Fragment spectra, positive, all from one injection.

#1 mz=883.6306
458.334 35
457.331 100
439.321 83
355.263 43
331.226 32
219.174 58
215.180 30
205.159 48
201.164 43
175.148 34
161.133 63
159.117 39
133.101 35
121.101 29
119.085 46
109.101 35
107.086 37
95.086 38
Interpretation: Tentative composition C48H87N2O12+. This ion alone may not settle the call. Observed at 244 s.
Peaks:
95.086 = C7H11+
107.086 = C8H11+
109.101 = C8H13+
119.085 = C9H11+
159.117 = C12H15+
161.133 = C12H17+
175.148 = C13H19+
201.164 = C15H21+
205.159 = C14H21O+
215.180 = C16H23+
219.174 = C15H23O+
331.226 = C21H31O3+
355.263 = C24H35O2+
439.321 = C29H43O3+

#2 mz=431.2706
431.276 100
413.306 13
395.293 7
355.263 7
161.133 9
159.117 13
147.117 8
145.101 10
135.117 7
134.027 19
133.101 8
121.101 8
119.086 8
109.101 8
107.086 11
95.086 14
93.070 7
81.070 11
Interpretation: Mass differences fit HCl to 395.293. Low-mass fragments fit 161.133 C12H17+, 159.117 C12H15+, 147.117 C11H15+, 145.101 C11H13+, 135.117 C10H15+, 119.086 C9H11+, 109.101 C8H13+, 107.086 C8H11+, 95.086 C7H11+, 93.070 C7H9+, 81.070 C6H9+. No confident formula. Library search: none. Observed at 245 s.

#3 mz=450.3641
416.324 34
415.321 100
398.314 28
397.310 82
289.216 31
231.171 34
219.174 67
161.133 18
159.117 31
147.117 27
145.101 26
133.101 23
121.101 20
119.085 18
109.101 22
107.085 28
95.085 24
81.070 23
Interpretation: Low-mass fragments fit 161.133 C12H17+, 159.117 C12H15+, 147.117 C11H15+, 145.101 C11H13+, 119.085 C9H11+, 109.101 C8H13+, 107.085 C8H11+, 95.085 C7H11+, 81.070 C6H9+. No confident formula. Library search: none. Observed at 245 s.

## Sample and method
Source: Mus musculus
Acquired on: Q Exactive
Study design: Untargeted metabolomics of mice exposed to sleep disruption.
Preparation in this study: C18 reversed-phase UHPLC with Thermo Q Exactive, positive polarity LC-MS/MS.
Treatment: sleep disruption (group not specified)
Strain: C57BL/6N
Method: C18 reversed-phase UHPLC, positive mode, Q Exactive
Dataset: ONR MouseStudy
Accession: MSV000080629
